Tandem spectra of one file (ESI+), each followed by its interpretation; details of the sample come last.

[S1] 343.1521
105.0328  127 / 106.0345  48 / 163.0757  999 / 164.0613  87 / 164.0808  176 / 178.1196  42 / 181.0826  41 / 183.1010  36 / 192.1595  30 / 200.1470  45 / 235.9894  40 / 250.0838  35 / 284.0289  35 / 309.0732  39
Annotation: Tentatively Di(propylene glycol) dibenzoate, CC(COCC(C)OC(=O)c1ccccc1)OC(=O)c1ccccc1 (C20H22O5, [M+H]+). This scan alone may not settle the call. It comes off at 119 s.
Ranked candidates for C20H22O5 [M+H]+: 0.54 Di(propylene glycol) dibenzoate, CC(COCC(C)OC(=O)c1ccccc1)OC(=O)c1ccccc1; 0.18 2-(2-benzoyloxypropoxy)propyl benzoate, CC(COC(=O)c1ccccc1)OCC(C)OC(=O)c1ccccc1; 0.06 3-(3-benzoyloxypropoxy)propyl benzoate, O=C(OCCCOCCCOC(=O)c1ccccc1)c1ccccc1; 0.06 2-(1-benzoyloxypropan-2-yloxy)propyl benzoate, CC(COC(=O)c1ccccc1)OC(C)COC(=O)c1ccccc1; 0.16 something else
Peak assignments: 163.0757: C10H11O2+ (C10H12O3 lost); 105.0328: C7H5O+

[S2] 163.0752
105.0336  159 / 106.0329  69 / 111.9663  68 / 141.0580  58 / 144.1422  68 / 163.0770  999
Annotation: Likely formula C10H10O2 ([M+H]+, ion C10H11O2+). It comes off at 121 s.

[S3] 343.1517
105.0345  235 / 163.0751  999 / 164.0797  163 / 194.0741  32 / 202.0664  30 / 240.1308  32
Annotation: Tentatively Di(propylene glycol) dibenzoate, CC(COCC(C)OC(=O)c1ccccc1)OC(=O)c1ccccc1 (C20H22O5, [M+H]+). This scan alone may not settle the call. It comes off at 122 s.
Ranked candidates for C20H22O5 [M+H]+: 0.51 Di(propylene glycol) dibenzoate, CC(COCC(C)OC(=O)c1ccccc1)OC(=O)c1ccccc1; 0.07 3-(3-benzoyloxypropoxy)propyl benzoate, O=C(OCCCOCCCOC(=O)c1ccccc1)c1ccccc1; 0.06 2-(2-benzoyloxypropoxy)propyl benzoate, CC(COC(=O)c1ccccc1)OCC(C)OC(=O)c1ccccc1; 0.36 something else
Peak assignments: 163.0751: C10H11O2+ (C10H12O3 lost); 105.0345: C7H5O+

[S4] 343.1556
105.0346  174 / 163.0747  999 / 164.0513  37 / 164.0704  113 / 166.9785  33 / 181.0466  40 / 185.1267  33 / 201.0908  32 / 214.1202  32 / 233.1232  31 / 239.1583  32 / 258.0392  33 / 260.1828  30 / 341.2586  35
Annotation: Tentatively Di(propylene glycol) dibenzoate, CC(COCC(C)OC(=O)c1ccccc1)OC(=O)c1ccccc1 (C20H22O5, [M+H]+). This scan alone may not settle the call. It comes off at 118 s.
Ranked candidates for C20H22O5 [M+H]+: 0.54 Di(propylene glycol) dibenzoate, CC(COCC(C)OC(=O)c1ccccc1)OC(=O)c1ccccc1; 0.18 2-(2-benzoyloxypropoxy)propyl benzoate, CC(COC(=O)c1ccccc1)OCC(C)OC(=O)c1ccccc1; 0.06 3-(3-benzoyloxypropoxy)propyl benzoate, O=C(OCCCOCCCOC(=O)c1ccccc1)c1ccccc1; 0.06 2-(1-benzoyloxypropan-2-yloxy)propyl benzoate, CC(COC(=O)c1ccccc1)OC(C)COC(=O)c1ccccc1; 0.16 something else
Peak assignments: 163.0747: C10H11O2+ (C10H12O3 lost); 105.0346: C7H5O+

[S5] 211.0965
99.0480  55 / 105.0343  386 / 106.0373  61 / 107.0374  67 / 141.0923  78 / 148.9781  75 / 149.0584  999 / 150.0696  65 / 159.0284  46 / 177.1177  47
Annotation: Likely 2-(2-Hydroxyethoxy)ethyl benzoate, O=C(OCCOCCO)c1ccccc1 (C11H14O4, [M+H]+). Class: Benzene and substituted derivatives. It comes off at 118 s.
Ranked candidates for C11H14O4 [M+H]+: 0.73 2-(2-Hydroxyethoxy)ethyl benzoate, O=C(OCCOCCO)c1ccccc1; 0.27 something else
Peak assignments: 149.0584: C9H9O2+ (piece *CCOC(=O)c1ccccc1); 141.0923: C8H13O2+ (C3H2O2 lost); 105.0343: C7H5O+ benzoyl

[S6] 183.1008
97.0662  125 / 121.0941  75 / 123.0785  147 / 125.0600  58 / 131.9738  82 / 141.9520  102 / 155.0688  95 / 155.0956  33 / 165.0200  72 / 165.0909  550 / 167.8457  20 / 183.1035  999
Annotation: Tentative composition C10H15O3+. It comes off at 118 s.
Ranked candidates for C10H14O3 [M+H]+: 0.12 spiro[1,3-dioxolane-2,5'-bicyclo[4.2.0]octane]-2'-one, O=C1CCC2(OCCO2)C2CCC12; 0.07 7-methyl-6-oxaspiro[4.5]decane-4,9-dione, CC1CC(=O)CC2(CCCC2=O)O1; 0.04 4-ethyl-5-hydroxy-2,6-dimethylcyclohex-4-ene-1,3-dione, CCC1=C(O)C(C)C(=O)C(C)C1=O; 0.03 4-(2,8-dioxabicyclo[3.2.1]octan-1-yl)but-3-en-2-one, CC(=O)C=CC12CCC(CCO1)O2; 0.74 something else
Peak assignments: 183.1035: precursor; 165.0909: C10H13O2+ (H2O lost); 155.0688: C8H11O3+ (C2H4 lost); 125.0600: C7H9O2+ (C3H6O lost); 97.0662: C6H9O+ (C4H6O2 lost)

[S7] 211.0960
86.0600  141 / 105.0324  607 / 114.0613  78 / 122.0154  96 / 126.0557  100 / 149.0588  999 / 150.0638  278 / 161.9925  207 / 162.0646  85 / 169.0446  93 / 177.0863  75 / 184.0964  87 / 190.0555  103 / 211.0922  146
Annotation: Likely 2-(2-Hydroxyethoxy)ethyl benzoate, O=C(OCCOCCO)c1ccccc1 (C11H14O4, [M+H]+). This scan alone may not settle the call. It comes off at 122 s.
Ranked candidates for C11H14O4 [M+H]+: 0.76 2-(2-Hydroxyethoxy)ethyl benzoate, O=C(OCCOCCO)c1ccccc1; 0.24 something else
Peak assignments: 149.0588: C9H9O2+ (piece *CCOC(=O)c1ccccc1); 105.0324: C7H5O+ benzoyl

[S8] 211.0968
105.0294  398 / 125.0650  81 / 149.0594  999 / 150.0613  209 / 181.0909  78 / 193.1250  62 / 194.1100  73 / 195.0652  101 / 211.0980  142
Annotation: Likely 2-(2-Hydroxyethoxy)ethyl benzoate, O=C(OCCOCCO)c1ccccc1 (C11H14O4, [M+H]+). This scan alone may not settle the call. It comes off at 120 s.
Ranked candidates for C11H14O4 [M+H]+: 0.76 2-(2-Hydroxyethoxy)ethyl benzoate, O=C(OCCOCCO)c1ccccc1; 0.24 something else
Peak assignments: 211.0980: precursor; 195.0652: C10H11O4+ (CH4 lost); 149.0594: C9H9O2+ (piece *CCOC(=O)c1ccccc1)

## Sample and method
Organism or sample type: Homo sapiens
Acquired on: maXis
Method: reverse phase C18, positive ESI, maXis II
Clinical group: deceased
Extract: 80% methanol
Treatment: decomposition of donor body outdoors
Material: skin swab
Study: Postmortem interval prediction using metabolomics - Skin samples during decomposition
